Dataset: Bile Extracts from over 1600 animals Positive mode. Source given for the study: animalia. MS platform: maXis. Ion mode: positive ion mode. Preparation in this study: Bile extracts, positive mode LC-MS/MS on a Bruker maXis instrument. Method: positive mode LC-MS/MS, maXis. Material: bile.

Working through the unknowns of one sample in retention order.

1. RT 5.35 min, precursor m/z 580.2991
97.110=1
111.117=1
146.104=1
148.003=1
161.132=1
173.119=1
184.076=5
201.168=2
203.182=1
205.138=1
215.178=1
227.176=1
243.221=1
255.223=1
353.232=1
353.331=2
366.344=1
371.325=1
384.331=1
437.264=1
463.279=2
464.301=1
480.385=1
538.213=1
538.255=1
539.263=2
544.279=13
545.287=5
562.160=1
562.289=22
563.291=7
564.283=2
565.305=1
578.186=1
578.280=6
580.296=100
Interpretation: Ranked ion formulas (unconfirmed): C27H50NO8S2+ (90% of fragment height). Neutral losses: H2O to 562.289, 2 H2O to 544.279. Low-mass fragments fit 111.117 C8H15+.

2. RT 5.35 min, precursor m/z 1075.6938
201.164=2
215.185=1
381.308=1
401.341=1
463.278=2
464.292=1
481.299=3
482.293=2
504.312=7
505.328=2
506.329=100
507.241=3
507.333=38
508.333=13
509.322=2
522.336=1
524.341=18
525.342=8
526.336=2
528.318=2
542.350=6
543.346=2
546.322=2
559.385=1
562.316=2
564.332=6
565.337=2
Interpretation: Tentatively the lipid LPC 18:1;O or its isomer PC O-18:1;O (C26H52NO8P, [2M+H]+). This ion alone may not settle the call.

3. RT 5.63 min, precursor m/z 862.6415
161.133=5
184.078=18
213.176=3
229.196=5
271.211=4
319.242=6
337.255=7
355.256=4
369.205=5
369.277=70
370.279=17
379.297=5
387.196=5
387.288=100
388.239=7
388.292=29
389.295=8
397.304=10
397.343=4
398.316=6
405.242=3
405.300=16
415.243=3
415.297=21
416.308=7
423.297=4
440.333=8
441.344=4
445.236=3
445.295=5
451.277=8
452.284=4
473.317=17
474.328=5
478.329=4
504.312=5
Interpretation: Ion formula probably C50H88NO10+. This ion alone may not settle the call.
Assigned peaks: m/z 440.333 C32H42N+; m/z 415.297 C30H39O+; m/z 405.300 C25H41O4+; m/z 387.288 C25H39O3+; m/z 387.196 C26H27O3+; m/z 379.297 C27H39O+; m/z 369.277 C25H37O2+; m/z 369.205 C23H29O4+; m/z 319.242 C24H31+; m/z 229.196 C17H25+; m/z 184.078 C12H10NO+; m/z 161.133 C12H17+

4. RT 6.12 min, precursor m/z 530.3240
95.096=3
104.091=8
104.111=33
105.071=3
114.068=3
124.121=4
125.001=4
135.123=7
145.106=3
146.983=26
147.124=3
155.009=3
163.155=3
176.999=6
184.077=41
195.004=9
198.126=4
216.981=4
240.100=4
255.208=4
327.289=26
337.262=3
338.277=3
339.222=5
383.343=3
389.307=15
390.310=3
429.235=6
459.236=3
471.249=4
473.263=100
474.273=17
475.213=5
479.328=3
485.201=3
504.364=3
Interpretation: Ion formula C27H49NO7P+; adduct and structure open. Likely class: Glycerophospholipids. A better scan would help confirm this.
Assigned peaks: m/z 473.263 C24H42O7P+ (loss of C3H7N); m/z 471.249 C24H40O7P+ (loss of C3H9N); m/z 389.307 C25H41O3+; m/z 327.289 C20H39O3+; m/z 195.004 C5H8O6P+; m/z 184.077 C12H10NO+; m/z 146.983 C4H4O4P+; m/z 125.001 C2H6O4P+

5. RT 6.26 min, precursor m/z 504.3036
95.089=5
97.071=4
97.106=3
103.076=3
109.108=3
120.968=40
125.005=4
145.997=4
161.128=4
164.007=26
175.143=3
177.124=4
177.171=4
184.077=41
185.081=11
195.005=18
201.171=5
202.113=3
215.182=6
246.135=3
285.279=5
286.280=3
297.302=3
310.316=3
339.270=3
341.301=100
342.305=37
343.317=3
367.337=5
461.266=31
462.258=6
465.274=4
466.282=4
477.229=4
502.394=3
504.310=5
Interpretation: Probably LPE 18:0, C23H48NO7P, as [M+Na]+.
Assigned peaks: m/z 504.310 C23H48NNaO7P+ (precursor); m/z 462.258 C20H42NNaO7P+ (loss of C3H6); m/z 461.266 C21H43NaO7P+ (loss of C2H5N); m/z 285.279 C18H37O2+; m/z 215.182 C16H23+; m/z 184.077 C12H10NO+; m/z 177.124 C10H18NaO+; m/z 164.007 C2H8NNaO4P+; m/z 145.997 C2H6NNaO3P+; m/z 120.968 C2H2O4P+

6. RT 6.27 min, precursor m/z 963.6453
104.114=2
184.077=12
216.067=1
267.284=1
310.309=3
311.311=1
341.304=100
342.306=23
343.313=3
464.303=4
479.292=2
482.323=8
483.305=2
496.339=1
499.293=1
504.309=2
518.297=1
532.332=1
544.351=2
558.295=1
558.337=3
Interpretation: Ion formula probably C46H97N2O14P2+. Likely class: Glycerophospholipids.
Assigned peaks: m/z 341.304 C21H41O3+; m/z 184.077 C12H10NO+

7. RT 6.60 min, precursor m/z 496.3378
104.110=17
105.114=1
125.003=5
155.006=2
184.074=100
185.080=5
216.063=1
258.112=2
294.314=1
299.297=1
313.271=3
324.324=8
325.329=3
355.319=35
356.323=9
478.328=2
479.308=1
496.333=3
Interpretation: Ion formula C24H51NO7P+; adduct and structure open. A better scan would help confirm this.
Assigned peaks: m/z 355.319 C22H43O3+; m/z 324.324 C21H42NO+

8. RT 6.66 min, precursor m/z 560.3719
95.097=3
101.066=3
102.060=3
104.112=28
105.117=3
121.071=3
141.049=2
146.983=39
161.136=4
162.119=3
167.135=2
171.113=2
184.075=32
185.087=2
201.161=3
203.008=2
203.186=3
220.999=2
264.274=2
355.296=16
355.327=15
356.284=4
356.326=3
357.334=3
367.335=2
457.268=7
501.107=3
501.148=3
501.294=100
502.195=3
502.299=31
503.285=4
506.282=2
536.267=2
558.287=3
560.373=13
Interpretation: Ion C27H56NNaO7P+, likely [M+Na]+ of C27H56NO7P; structure open. Likely class: Glycerophospholipids.
Assigned peaks: m/z 560.373 C27H56NNaO7P+ (precursor); m/z 501.294 C24H47NaO7P+ (loss of C3H9N); m/z 457.268 C22H43NaO6P+; m/z 355.296 C25H39O+
